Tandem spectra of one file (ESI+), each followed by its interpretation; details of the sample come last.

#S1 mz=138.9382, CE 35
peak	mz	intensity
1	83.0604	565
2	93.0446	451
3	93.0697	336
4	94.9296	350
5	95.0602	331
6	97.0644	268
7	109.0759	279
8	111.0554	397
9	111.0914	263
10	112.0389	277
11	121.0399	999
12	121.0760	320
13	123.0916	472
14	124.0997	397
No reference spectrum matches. No formula scored well. RT 396 s.

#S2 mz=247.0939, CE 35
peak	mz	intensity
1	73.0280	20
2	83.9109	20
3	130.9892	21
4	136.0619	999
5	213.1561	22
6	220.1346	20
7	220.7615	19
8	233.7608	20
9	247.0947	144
Ion formula probably C10H11N6O2+. (p = 0.65). RT 342 s.
Annotated peaks: 247.0947 C10H11N6O2+ precursor; 136.0619 C5H6N5+ (C5H5NO2 lost)

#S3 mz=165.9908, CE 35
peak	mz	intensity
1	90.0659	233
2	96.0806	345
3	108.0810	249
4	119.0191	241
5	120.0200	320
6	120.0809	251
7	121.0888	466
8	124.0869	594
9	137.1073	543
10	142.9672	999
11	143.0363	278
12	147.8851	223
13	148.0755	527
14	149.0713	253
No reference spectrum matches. No formula scored well. RT 273 s.

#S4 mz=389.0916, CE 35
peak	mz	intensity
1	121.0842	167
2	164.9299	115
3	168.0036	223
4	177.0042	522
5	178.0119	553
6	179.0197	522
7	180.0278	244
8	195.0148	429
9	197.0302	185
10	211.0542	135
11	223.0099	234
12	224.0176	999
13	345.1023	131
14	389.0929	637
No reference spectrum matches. Tentative formulas, best first: C17H17N4O5S+ 0.64. If right, neutral C17H16N4O5S, [M+H]+. Under C17H17N4O5S+: assigned ions: 345.1023 C16H17N4O3S+, 197.0302 C6H5N4O4+. Mass differences fit CO2 to 345.1023. RT 363 s.

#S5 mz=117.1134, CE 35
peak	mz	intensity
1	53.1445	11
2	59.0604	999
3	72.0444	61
Composition C4H13N4+; not identified further. (p = 1.00). RT 349 s.
Annotated peaks: 59.0604 C2H7N2+ (C2H6N2 lost)

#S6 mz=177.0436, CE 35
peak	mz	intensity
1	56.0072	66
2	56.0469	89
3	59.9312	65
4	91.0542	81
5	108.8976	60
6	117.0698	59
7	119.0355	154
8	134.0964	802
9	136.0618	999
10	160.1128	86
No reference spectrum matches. No formula scored well. RT 315 s.

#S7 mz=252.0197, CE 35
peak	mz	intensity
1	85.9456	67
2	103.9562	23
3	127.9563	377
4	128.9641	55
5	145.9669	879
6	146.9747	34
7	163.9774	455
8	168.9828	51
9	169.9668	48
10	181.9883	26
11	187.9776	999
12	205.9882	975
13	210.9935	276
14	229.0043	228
Reads as inorganic or metal-containing ion. (p = 0.80). RT 228 s.

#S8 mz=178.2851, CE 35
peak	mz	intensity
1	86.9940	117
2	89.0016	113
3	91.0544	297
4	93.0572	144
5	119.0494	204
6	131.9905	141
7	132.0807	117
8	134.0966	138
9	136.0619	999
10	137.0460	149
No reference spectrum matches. No formula scored well. The spectrum may be mixed. RT 336 s.

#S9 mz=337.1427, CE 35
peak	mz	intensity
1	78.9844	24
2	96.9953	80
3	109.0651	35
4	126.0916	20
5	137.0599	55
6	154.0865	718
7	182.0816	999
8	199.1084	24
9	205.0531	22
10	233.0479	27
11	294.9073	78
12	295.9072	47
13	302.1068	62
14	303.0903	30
Ion formula probably C13H25N2O6S+. (p = 0.74). RT 340 s.
Annotated peaks: 182.0816 C9H12NO3+ (C4H13NO3S lost); 154.0865 C8H12NO2+ (C5H13NO4S lost); 137.0599 C8H9O2+; 96.9953 CH5O3S+

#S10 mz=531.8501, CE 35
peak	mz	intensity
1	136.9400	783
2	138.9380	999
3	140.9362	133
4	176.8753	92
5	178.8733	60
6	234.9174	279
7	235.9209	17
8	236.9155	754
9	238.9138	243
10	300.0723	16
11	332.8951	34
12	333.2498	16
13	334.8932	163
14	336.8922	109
Reads as inorganic or metal-containing ion. (p = 0.80). RT 395 s.

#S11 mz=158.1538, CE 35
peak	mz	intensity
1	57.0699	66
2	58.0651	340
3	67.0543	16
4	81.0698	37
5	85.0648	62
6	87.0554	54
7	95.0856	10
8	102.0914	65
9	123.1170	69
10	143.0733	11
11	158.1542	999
[M+H]+ of C9H19NO; best candidate, uncertain: 2,2,6,6-Tetramethyl-4-piperidinol, CC1(C)CC(O)CC(C)(C)N1. (p = 0.57). RT 183 s.
Structure candidates for C9H19NO [M+H]+, most likely first: 2,2,6,6-Tetramethyl-4-piperidinol, CC1(C)CC(O)CC(C)(C)N1, p=0.57; other, p=0.43
Annotated peaks: 158.1542 C9H20NO+ precursor; 123.1170 C9H15+ (H2O + NH3 lost); 102.0914 C5H12NO+ (C4H8 lost); 85.0648 C5H9O+ (C4H11N lost); 81.0698 C6H9+ (C3H11NO lost); 67.0543 C5H7+ (C4H13NO lost); 58.0651 C3H8N+ (C6H12O lost); 57.0699 C4H9+ (C5H11NO lost)

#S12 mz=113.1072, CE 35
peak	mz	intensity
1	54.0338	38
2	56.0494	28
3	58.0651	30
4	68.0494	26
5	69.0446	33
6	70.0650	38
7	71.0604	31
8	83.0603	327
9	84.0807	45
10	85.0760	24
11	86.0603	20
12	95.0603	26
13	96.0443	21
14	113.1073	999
[M+H]+ of C6H12N2; a weak lead is 1,4-Diazabicyclo[2.2.2]octane, C1CN2CCN1CC2 or something close to it. (p = 0.55). RT 210 s.
Structure candidates for C6H12N2 [M+H]+, most likely first: 1,4-Diazabicyclo[2.2.2]octane, C1CN2CCN1CC2, p=0.39; other, p=0.61
Annotated peaks: 113.1073 C6H13N2+ precursor; 85.0760 C4H9N2+ (C2H4 lost); 84.0807 C5H10N+ (CH3N lost); 83.0603 C4H7N2+ (C2H6 lost); 71.0604 C3H7N2+ (C3H6 lost); 70.0650 C4H8N+ (C2H5N lost); 69.0446 C3H5N2+ (C3H8 lost); 68.0494 C4H6N+ (C2H7N lost); 58.0651 C3H8N+ (C3H5N lost); 56.0494 C3H6N+ (C3H7N lost); 54.0338 C3H4N+ (C3H9N lost)

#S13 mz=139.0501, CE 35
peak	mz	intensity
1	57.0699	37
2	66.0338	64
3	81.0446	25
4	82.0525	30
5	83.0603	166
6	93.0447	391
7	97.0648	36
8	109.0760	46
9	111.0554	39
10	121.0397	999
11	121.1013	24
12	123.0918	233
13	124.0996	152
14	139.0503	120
[M+H]+ of C6H6N2O2; best candidate, uncertain: Urocanic acid, O=C(O)C=Cc1cnc[nH]1. (p = 0.53) The spectrum may be mixed. RT 200 s.
Structure candidates for C6H6N2O2 [M+H]+, most likely first: Urocanic acid, O=C(O)C=Cc1cnc[nH]1, p=0.53; 2-aminonicotinic acid, Nc1ncccc1C(=O)O, p=0.09; other, p=0.38
Annotated peaks: 139.0503 C6H7N2O2+ precursor; 121.0397 C6H5N2O+ (H2O lost); 93.0447 C5H5N2+ (CH2O2 lost); 83.0603 C4H7N2+ (C2O2 lost); 66.0338 C4H4N+ (C2H3NO2 lost)

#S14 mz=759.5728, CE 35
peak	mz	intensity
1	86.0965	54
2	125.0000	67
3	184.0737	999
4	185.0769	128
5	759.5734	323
Lipid PC 34:2 (C42H80NO8P, [M+H]+); chains and positions are not fixed. The selected precursor is its M+1 isotope peak. (p = 0.92). RT 252 s.

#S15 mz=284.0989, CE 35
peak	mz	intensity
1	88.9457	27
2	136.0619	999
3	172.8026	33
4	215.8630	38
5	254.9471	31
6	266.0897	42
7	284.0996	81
Ion formula probably C10H14N5O5+. (p = 0.84). RT 342 s.
Structure candidates for C10H13N5O5 [M+H]+, most likely first: 2-(6-aminopurin-9-yl)-5-(hydroperoxymethyl)oxolane-3,4-diol, Nc1ncnc2c1ncn2C1OC(COO)C(O)C1O, p=0.09; 2-(6-aminopurin-9-yl)-5-(dihydroxymethyl)oxolane-3,4-diol, Nc1ncnc2c1ncn2C1OC(C(O)O)C(O)C1O, p=0.04; Nc1ncnc2c1ncn2C1OC(CO)C(O)C1OO, p=0.04; 5-(6-aminopurin-9-yl)-2-(hydroxymethyl)oxolane-3,3,4-triol, Nc1ncnc2c1ncn2C1OC(CO)C(O)(O)C1O, p=0.04; other, p=0.79
Annotated peaks: 284.0996 C10H14N5O5+ precursor; 136.0619 C5H6N5+ (C5H8O5 lost)

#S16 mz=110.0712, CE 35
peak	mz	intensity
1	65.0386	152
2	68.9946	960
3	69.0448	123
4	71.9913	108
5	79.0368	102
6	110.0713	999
Likely formula C5H7N3 ([M+H]+, ion C5H8N3+). The spectrum may be mixed. RT 254 s.

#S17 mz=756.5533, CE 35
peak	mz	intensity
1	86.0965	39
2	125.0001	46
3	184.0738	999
Likely formula C42H78NO8P ([M+H]+, ion C42H79NO8P+). Likely class: Glycerophospholipids. (p = 0.93). RT 252 s.
Annotated peaks: 184.0738 C5H15NO4P+; 125.0001 C2H6O4P+

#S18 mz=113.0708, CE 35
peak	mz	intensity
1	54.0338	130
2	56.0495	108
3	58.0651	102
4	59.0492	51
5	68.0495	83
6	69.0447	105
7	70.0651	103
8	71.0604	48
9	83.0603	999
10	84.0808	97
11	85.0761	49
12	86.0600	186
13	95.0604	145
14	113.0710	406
Likely formula C5H8N2O ([M+H]+, ion C5H9N2O+). (p = 0.85) The spectrum may be mixed. RT 192 s.
Annotated peaks: 113.0710 C5H9N2O+ precursor; 95.0604 C5H7N2+ (H2O lost); 86.0600 C4H8NO+ (HCN lost); 85.0761 C4H9N2+ (CO lost); 83.0603 C4H7N2+ (CH2O lost); 71.0604 C3H7N2+ (C2H2O lost); 70.0651 C4H8N+ (HNCO lost); 69.0447 C3H5N2+ (C2H4O lost); 68.0495 C4H6N+ (CH3NO lost); 59.0492 C3H7O+ (C2H2N2 lost); 58.0651 C3H8N+ (C2HNO lost); 56.0495 C3H6N+ (C2H3NO lost); 54.0338 C3H4N+ (C2H5NO lost)

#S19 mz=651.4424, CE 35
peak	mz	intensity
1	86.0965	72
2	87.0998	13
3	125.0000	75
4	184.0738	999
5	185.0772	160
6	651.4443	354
Tentatively the lipid PC 25:1;O (C33H65NO9P, [M]+). The selected precursor is its M+1 isotope peak. (p = 0.66). RT 277 s.

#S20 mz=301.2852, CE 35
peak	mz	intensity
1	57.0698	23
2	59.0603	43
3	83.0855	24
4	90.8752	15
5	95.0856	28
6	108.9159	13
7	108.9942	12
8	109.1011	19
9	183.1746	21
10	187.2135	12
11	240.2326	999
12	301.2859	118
[M+H]+ of C17H36N2O2; a weak lead is lauramidopropyl dimethylamine oxide, CCCCCCCCCCCC(=O)NCCC[N+](C)(C)[O-] or something close to it. Likely class: Fatty Acyls. (p = 0.52). RT 285 s.
Structure candidates for C17H36N2O2 [M+H]+, most likely first: lauramidopropyl dimethylamine oxide, CCCCCCCCCCCC(=O)NCCC[N+](C)(C)[O-], p=0.45; other, p=0.55
Annotated peaks: 301.2859 C17H37N2O2+ precursor; 240.2326 C15H30NO+ (C2H7NO lost); 59.0603 C2H7N2+

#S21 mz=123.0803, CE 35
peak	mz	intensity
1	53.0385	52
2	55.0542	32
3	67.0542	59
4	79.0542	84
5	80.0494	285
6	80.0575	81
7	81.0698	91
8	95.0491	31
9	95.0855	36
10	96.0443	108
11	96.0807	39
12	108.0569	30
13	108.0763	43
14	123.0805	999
Likely formula C8H10O ([M+H]+, ion C8H11O+). The spectrum may be mixed. RT 196 s.

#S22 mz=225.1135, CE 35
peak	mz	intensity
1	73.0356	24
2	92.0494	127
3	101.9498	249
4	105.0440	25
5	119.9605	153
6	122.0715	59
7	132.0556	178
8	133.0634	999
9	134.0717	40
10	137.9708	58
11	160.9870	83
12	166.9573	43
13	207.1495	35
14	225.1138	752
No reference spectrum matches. Tentative formulas, best first: C13H13N4+ 0.83. If right, neutral C13H12N4, [M+H]+. Under C13H13N4+: assigned ions: 134.0717 C7H8N3+, 132.0556 C7H6N3+, 122.0715 C6H8N3+, 92.0494 C6H6N+. RT 284 s.

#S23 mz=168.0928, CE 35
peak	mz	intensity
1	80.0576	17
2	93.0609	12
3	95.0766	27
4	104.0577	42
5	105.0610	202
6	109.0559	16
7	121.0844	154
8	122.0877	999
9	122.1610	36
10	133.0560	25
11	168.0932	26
Ion formula probably C9H12NO2+. The selected precursor is its M+2 isotope peak. RT 368 s.

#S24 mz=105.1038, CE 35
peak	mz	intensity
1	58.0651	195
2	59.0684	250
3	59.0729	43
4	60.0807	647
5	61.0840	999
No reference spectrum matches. No formula scored well. Fragments with one fitting formula: 60.0807 C3H10N+, 58.0651 C3H8N+. The spectrum may be mixed. RT 336 s.

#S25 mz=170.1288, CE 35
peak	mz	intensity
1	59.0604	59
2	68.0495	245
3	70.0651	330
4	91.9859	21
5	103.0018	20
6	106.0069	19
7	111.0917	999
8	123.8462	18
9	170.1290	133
Likely formula C8H15N3O ([M+H]+, ion C8H16N3O+). (p = 0.84). RT 317 s.
Annotated peaks: 170.1290 C8H16N3O+ precursor; 111.0917 C6H11N2+ (C2H5NO lost); 70.0651 C4H8N+ (C4H8N2O lost); 68.0495 C4H6N+ (C4H10N2O lost); 59.0604 C2H7N2+ (C6H9NO lost)

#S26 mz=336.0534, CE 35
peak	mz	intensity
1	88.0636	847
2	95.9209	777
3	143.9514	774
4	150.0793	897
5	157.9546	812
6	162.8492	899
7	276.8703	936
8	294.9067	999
Reads as inorganic or metal-containing ion. (p = 0.65). RT 331 s.

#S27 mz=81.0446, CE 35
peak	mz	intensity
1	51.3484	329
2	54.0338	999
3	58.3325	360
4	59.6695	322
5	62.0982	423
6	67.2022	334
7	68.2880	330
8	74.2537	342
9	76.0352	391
Composition C4H5N2+; not identified further. A better scan would help confirm this. Some main peaks are unassigned, so the spectrum may be mixed. RT 313 s.

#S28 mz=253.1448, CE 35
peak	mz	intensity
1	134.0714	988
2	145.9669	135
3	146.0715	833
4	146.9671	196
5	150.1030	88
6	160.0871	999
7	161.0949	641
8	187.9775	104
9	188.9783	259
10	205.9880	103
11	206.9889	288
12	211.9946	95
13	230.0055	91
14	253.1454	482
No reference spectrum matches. Tentative formulas, best first: C15H17N4+ 0.88. If right, neutral C15H16N4, [M+H]+. Under C15H17N4+: fragment formulas: 160.0871 C9H10N3+, 150.1030 C8H12N3+, 146.0715 C8H8N3+, 134.0714 C7H8N3+. RT 267 s.

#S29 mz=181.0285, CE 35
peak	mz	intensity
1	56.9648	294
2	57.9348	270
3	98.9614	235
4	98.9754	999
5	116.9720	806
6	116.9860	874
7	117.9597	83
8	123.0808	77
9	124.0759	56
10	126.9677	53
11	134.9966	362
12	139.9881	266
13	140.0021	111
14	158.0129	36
Reads as inorganic or metal-containing ion. (p = 0.80). RT 269 s.

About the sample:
Sample origin: Homo sapiens
Acquired on: Thermo Orbitrap Fusion Lumos Tribrid
This injection: material: pre-infusion CD19 CAR-T cells; method: HILIC positive mode; clinical group: leukemia; sample source: CAR-T cells; outcome: Long term responders
Project: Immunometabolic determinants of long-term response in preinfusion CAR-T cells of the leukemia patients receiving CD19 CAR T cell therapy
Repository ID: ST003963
